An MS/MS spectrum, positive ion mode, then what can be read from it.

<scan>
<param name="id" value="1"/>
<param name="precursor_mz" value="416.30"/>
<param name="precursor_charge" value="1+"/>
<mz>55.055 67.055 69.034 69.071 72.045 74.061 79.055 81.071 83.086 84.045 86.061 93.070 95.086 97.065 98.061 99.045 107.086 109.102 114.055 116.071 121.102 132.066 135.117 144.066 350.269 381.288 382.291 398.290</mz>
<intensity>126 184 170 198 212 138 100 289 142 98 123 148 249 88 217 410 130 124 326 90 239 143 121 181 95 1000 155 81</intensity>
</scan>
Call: Low-mass fragments fit 144.066 C6H10NO3+, 132.066 C5H10NO3+, 116.071 C5H10NO2+, 114.055 C5H8NO2+, 109.102 C8H13+, 107.086 C8H11+, 95.086 C7H11+, 93.070 C7H9+, 86.061 C4H8NO+, 84.045 C4H6NO+, 83.086 C6H11+, 81.071 C6H9+, 79.055 C6H7+, 74.061 C3H8NO+, 72.045 C3H6NO+, 69.071 C5H9+, 69.034 C4H5O+, 67.055 C5H7+, 55.055 C4H7+. No formula scored well. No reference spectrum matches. Retention 5.6 min.

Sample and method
Organism: Euphorbiaceae
MS platform: Q-Exactive Plus
Preparation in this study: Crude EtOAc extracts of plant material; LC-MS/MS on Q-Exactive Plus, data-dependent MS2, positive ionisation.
Material: plant crude extract
Extract: ethyl acetate
Method: Q-Exactive Plus, ddMS2, positive mode
Setting: New Caledonia
Title: New Caledonian Euphorbiaceae part2
Accession: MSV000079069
